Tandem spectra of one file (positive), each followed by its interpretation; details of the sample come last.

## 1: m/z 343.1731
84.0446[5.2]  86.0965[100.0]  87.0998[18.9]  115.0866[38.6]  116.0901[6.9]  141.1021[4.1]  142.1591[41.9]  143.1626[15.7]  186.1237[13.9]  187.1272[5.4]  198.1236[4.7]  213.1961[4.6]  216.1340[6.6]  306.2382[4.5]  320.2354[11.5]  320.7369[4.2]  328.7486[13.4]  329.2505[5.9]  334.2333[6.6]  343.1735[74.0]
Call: Fragments with one fitting formula: 142.1591 C9H20N+, 115.0866 C5H11N2O+, 86.0965 C5H12N+, 84.0446 C4H6NO+. Often a marker: 86.0965 (leucine or isoleucine immonium); isomers are possible. RT 403 s.

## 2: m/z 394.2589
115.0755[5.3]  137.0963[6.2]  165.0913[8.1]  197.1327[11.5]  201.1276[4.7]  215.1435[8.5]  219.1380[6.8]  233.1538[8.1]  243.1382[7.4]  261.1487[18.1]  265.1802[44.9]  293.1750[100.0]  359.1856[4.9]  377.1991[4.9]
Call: Ranked ion formulas (unconfirmed): C22H36NO5+ (88% of fragment height). If C22H36NO5+: peaks explained: 293.1750 C17H25O4+, 265.1802 C16H25O3+, 261.1487 C16H21O3+, 233.1538 C15H21O2+, 219.1380 C14H19O2+, 215.1435 C15H19O+, 201.1276 C14H17O+, 197.1327 C15H17+, 165.0913 C10H13O2+, 137.0963 C9H13O+, 115.0755 C6H11O2+. RT 468 s.

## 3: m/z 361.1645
95.0492[11.6](C6H7O+)  105.0698[13.2](C8H9+)  107.0855[13.6](C8H11+)  109.0649[13.5](C7H9O+)  119.0857[13.4](C9H11+)  143.0856[11.4](C11H11+)  145.1013[13.0](C11H13+)  147.0804[12.3](C10H11O+)  149.0960[11.6](C10H13O+)  157.1011[17.5](C12H13+)  161.0964[12.0](C11H13O+)  171.1169[15.3](C13H15+)  173.0962[12.3](C12H13O+)  183.1167[13.2](C14H15+)  199.1117[11.4](C14H15O+)  209.1330[12.2](C16H17+)  213.1276[12.0](C15H17O+)  227.1429[12.7](C16H19O+)  237.1278[13.2](C17H17O+)  241.1230[12.6](C16H17O2+)  251.1436[12.1](C18H19O+)  255.1380[22.7](C17H19O2+)  269.1538[28.3](C18H21O2+ (C2H4O4 lost))  279.1382[11.5](C19H19O2+ (CH6O4 lost))  283.1332[14.3](C18H19O3+ (C2H6O3 lost))  297.1489[30.4](C19H21O3+ (CH2O2 + H2O lost))  297.1845[13.5]  301.1441[16.3](C18H21O4+ (C2H4O2 lost))  315.1592[33.5](C19H23O4+ (CH2O2 lost))  315.1960[13.4]  322.1780[34.6]  325.1437[17.9](C20H21O4+ (2 H2O lost))  325.1802[13.0]  343.1541[44.1](C20H23O5+ (H2O lost))  343.1907[21.7]  361.1639[100.0](precursor)
Call: C20H25O6+; most likely C20H24O6 as [M+H]+. No structure assigned. RT 404 s.

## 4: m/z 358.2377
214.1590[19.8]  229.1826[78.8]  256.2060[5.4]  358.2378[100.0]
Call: Ranked ion formulas (unconfirmed): C22H32NO3+ (64% of fragment height). The first would be C22H31NO3 as [M+H]+. If C22H32NO3+: assigned ions: 256.2060 C18H26N+, 214.1590 C15H20N+. RT 440 s.

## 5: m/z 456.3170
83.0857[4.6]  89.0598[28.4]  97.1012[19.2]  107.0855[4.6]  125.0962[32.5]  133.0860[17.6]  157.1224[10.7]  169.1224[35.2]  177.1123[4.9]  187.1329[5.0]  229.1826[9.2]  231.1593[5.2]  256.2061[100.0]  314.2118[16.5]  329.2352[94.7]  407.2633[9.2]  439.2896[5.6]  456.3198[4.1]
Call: Ion formula C21H46NO9+; adduct and structure open. A better scan would help confirm this. RT 453 s.

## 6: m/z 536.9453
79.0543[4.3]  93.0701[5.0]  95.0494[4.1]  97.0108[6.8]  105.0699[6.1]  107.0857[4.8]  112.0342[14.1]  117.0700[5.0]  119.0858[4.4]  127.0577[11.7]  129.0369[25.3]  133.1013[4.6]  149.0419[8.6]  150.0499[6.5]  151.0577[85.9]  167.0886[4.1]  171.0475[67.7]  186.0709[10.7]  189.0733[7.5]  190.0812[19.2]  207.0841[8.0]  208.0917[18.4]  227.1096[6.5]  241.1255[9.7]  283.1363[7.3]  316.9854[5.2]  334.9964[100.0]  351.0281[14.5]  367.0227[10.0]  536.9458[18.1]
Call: Fragments with one fitting formula: 117.0700 C9H9+, 105.0699 C8H9+. RT 423 s.

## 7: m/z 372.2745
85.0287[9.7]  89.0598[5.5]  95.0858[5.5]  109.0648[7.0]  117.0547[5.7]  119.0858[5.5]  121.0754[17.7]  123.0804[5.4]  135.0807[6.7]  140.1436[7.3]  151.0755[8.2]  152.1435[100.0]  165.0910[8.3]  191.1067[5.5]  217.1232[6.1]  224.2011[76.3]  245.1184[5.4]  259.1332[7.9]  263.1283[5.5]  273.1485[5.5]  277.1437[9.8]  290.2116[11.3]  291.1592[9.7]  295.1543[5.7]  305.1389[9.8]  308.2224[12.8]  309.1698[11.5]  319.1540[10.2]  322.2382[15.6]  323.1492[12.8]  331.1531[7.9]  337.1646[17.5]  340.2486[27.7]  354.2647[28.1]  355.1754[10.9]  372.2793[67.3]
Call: Ranked ion formulas (unconfirmed): C20H38NO5+ (59% of fragment height). The first would be C20H37NO5 as [M+H]+. If C20H38NO5+: main product ions: 354.2647 C20H36NO4+, 340.2486 C19H34NO4+, 322.2382 C19H32NO3+, 308.2224 C18H30NO3+, 290.2116 C18H28NO2+, 224.2011 C14H26NO+, 191.1067 C12H15O2+, 165.0910 C10H13O2+, 152.1435 C10H18N+, 151.0755 C9H11O2+, 140.1436 C9H18N+, 135.0807 C9H11O+, 119.0858 C9H11+, 117.0547 C5H9O3+, 109.0648 C7H9O+, 95.0858 C7H11+, 85.0287 C4H5O2+. Losses from the precursor: H2O to 354.2647, CH4O to 340.2486. RT 421 s.

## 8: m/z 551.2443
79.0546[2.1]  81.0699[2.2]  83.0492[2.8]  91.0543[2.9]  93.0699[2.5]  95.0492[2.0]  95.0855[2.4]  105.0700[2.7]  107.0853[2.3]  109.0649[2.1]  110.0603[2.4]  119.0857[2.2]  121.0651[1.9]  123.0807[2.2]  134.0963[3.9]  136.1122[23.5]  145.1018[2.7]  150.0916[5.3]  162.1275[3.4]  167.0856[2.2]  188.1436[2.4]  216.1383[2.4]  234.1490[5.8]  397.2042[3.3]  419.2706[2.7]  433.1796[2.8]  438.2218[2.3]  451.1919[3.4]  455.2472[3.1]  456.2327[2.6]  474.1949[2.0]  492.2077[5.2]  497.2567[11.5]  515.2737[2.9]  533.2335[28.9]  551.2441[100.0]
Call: Ranked ion formulas (unconfirmed): C29H41Cl2N2O4+ (93% of fragment height). Losses from the precursor: H2O to 533.2335. Fragments with one fitting formula: 162.1275 C11H16N+, 150.0916 C9H12NO+, 145.1018 C11H13+, 136.1122 C9H14N+, 134.0963 C9H12N+, 123.0807 C8H11O+, 121.0651 C8H9O+, 119.0857 C9H11+, 110.0603 C6H8NO+, 109.0649 C7H9O+, 107.0853 C8H11+, 105.0700 C8H9+, 95.0855 C7H11+, 95.0492 C6H7O+, 93.0699 C7H9+, 91.0543 C7H7+, 83.0492 C5H7O+, 81.0699 C6H9+, 79.0546 C6H7+. RT 464 s.

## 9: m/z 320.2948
91.0543[18.6](C7H7+)  95.0855[0.9](C7H11+)  105.0699[0.8](C8H9+)  107.0855[0.9](C8H11+)  109.0650[0.9](C7H9O+)  119.0853[1.0](C9H11+)  175.1118[0.9](C12H15O+)  219.1378[0.9]  228.2324[10.8](C14H30NO+ (C7H8 lost))  257.1538[0.9]  271.1173[0.9]  274.1507[0.9]  274.1861[1.4]  279.1585[1.2]  284.1707[1.1]  285.1494[1.1]  288.1242[0.8]  302.1444[1.6]  302.1803[2.3]  303.1601[2.2]  320.2950[100.0](precursor)
Call: C21H38NO+; most likely C21H38NO as [M]+. No structure assigned. Likely class: Benzene and substituted derivatives. A better scan would help confirm this. RT 465 s.
Structure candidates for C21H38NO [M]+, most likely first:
benzyl-(12-hydroxydodecyl)-dimethylazanium, C[N+](C)(CCCCCCCCCCCCO)Cc1ccccc1: 43%
benzyl-(2-hydroxydodecyl)-dimethylazanium, CCCCCCCCCCC(O)C[N+](C)(C)Cc1ccccc1: 11%
benzyl-(11-hydroxydodecyl)-dimethylazanium, CC(O)CCCCCCCCCC[N+](C)(C)Cc1ccccc1: 9%
something else: 37%

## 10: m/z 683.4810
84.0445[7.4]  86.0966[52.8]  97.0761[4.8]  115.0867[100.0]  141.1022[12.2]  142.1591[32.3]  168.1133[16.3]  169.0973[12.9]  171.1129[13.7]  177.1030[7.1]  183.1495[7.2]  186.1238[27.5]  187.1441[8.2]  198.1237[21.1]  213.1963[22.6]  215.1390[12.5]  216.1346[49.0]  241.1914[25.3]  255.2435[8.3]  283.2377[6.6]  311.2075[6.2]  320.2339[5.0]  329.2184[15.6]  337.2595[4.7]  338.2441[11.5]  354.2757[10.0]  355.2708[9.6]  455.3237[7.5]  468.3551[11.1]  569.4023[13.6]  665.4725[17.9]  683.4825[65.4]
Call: Fragments with one fitting formula: 171.1129 C8H15N2O2+, 169.0973 C8H13N2O2+, 168.1133 C8H14N3O+, 142.1591 C9H20N+, 141.1022 C7H13N2O+, 115.0867 C5H11N2O+, 86.0966 C5H12N+, 84.0445 C4H6NO+. Often a marker: 86.0966 (leucine or isoleucine immonium); isomers are possible. RT 405 s.

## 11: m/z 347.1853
93.0699[18.1](C7H9+)  95.0856[18.0](C7H11+)  105.0699[17.7](C8H9+)  107.0856[21.6](C8H11+)  109.0648[16.6](C7H9O+)  119.0856[22.8](C9H11+)  133.1011[19.5](C10H13+)  145.1012[19.0](C11H13+)  157.1013[22.2](C12H13+)  159.0804[17.1](C11H11O+)  159.1170[18.9](C12H15+)  161.0959[16.6](C11H13O+)  171.1167[21.6](C13H15+)  195.1172[17.0](C15H15+)  199.1116[20.8](C14H15O+)  213.1272[20.8](C15H17O+)  227.1057[16.5]  227.1426[16.8](C16H19O+)  229.0972[16.6]  241.0972[77.3]  241.1224[20.6](C16H17O2+)  241.1587[19.1](C17H21O+)  255.1115[16.9]  255.1385[21.4](C17H19O2+ (C3H8O3 lost))  255.1744[23.6](C18H23O+ (C2H4O4 lost))  269.1539[24.8](C18H21O2+ (C2H6O3 lost))  283.1077[100.0]  283.1696[58.2](C19H23O2+ (CH2O2 + H2O lost))  287.1645[24.5](C18H23O3+ (C2H4O2 lost))  301.1437[28.9](C18H21O4+ (C2H6O lost))  301.1802[39.9](C19H25O3+ (CH2O2 lost))  311.1644[33.1](C20H23O3+ (2 H2O lost))  315.1329[33.8]  329.1382[30.8]  329.1754[60.8](C20H25O4+ (H2O lost))  347.1858[99.4](precursor)
Call: Ion formula C20H27O5+; adduct and structure open. RT 414 s.

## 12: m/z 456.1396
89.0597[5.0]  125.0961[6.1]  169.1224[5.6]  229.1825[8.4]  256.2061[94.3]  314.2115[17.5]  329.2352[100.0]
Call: Fragments with one fitting formula: 169.1224 C10H17O2+, 125.0961 C8H13O+. RT 455 s.

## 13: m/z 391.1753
93.0700[36.3](C7H9+)  95.0856[36.3](C7H11+)  105.0700[34.5](C8H9+)  107.0856[40.6](C8H11+)  109.0647[33.1](C7H9O+)  109.1010[32.6](C8H13+)  119.0856[45.8](C9H11+)  121.1013[40.2](C9H13+)  133.1012[39.3](C10H13+)  135.0804[36.8](C9H11O+)  145.1012[38.6](C11H13+)  149.0962[35.5](C10H13O+)  157.1012[50.8](C12H13+)  159.1169[35.5](C12H15+)  161.0963[39.3](C11H13O+)  171.1166[36.0](C13H15+)  173.0963[39.9](C12H13O+)  183.1171[33.7](C14H15+)  187.1118[32.7](C13H15O+)  199.1118[37.0](C14H15O+)  213.1276[33.7](C15H17O+)  227.1429[32.7](C16H19O+)  229.1228[34.3](C15H17O2+)  241.1224[35.8](C16H17O2+)  255.1387[35.8](C17H19O2+)  269.1538[50.3](C18H21O2+)  283.1695[38.2](C19H23O2+)  287.1646[40.1](C18H23O3+)  297.1488[41.6](C19H21O3+ (C2H6O4 lost))  311.1643[49.8](C20H23O3+ (CH4O4 lost))  315.1593[59.2](C19H23O4+ (C2H4O3 lost))  329.1749[71.1](C20H25O4+ (CH2O3 lost))  333.1703[35.2](C19H25O5+ (C2H2O2 lost))  347.1862[43.5](C20H27O5+ (CO2 lost))  357.1698[62.8]  375.1803[100.0]
Call: Ion formula C21H27O7+; adduct and structure open. RT 425 s.

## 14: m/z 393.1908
81.0701[26.3](C6H9+)  93.0700[28.4](C7H9+)  95.0493[33.8](C6H7O+)  95.0856[31.0](C7H11+)  105.0700[28.5](C8H9+)  107.0855[37.7](C8H11+)  109.0648[33.3](C7H9O+)  119.0856[30.2](C9H11+)  121.1013[33.7](C9H13+)  123.0806[29.2](C8H11O+)  133.1012[31.7](C10H13+)  135.0806[32.5](C9H11O+)  147.0806[27.3](C10H11O+)  149.0962[28.6](C10H13O+)  157.1012[34.0](C12H13+)  159.0806[26.6](C11H11O+)  159.1169[34.7](C12H15+)  161.0961[29.2](C11H13O+)  171.1169[32.6](C13H15+)  173.0962[28.5](C12H13O+)  187.1117[29.1](C13H15O+)  199.1122[28.9](C14H15O+)  203.1068[28.7](C13H15O2+)  213.1282[27.4](C15H17O+)  255.1385[32.6](C17H19O2+)  269.1539[28.7](C18H21O2+)  297.1490[31.7](C19H21O3+ (C2H8O4 lost))  311.1640[30.1](C20H23O3+ (CH6O4 lost))  315.1593[39.8](C19H23O4+ (C2H6O3 lost))  329.1747[42.7](C20H25O4+ (CH2O2 + H2O lost))  347.1855[32.2](C20H27O5+ (CH2O2 lost))  357.1693[41.1](C21H25O5+ (2 H2O lost))  357.2074[29.9]  361.1653[31.1](C20H25O6+ (CH4O lost))  375.1785[64.6]  393.1906[100.0](precursor)
Call: C21H29O7+; most likely C21H28O7 as [M+H]+. No structure assigned. RT 450 s.

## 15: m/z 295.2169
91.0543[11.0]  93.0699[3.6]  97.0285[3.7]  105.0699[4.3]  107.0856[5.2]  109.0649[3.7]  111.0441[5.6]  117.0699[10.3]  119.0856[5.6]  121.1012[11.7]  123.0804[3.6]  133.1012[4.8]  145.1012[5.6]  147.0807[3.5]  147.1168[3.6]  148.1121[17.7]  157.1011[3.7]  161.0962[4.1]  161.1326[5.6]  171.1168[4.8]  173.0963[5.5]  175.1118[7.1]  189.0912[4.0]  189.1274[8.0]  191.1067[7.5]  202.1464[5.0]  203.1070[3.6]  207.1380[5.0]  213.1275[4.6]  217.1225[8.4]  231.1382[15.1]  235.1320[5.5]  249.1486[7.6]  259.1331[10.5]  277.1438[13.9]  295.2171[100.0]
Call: Tentative composition C20H27N2+. RT 415 s.

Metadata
Source given for the study: environmental samples
MS platform: Q Exactive
Study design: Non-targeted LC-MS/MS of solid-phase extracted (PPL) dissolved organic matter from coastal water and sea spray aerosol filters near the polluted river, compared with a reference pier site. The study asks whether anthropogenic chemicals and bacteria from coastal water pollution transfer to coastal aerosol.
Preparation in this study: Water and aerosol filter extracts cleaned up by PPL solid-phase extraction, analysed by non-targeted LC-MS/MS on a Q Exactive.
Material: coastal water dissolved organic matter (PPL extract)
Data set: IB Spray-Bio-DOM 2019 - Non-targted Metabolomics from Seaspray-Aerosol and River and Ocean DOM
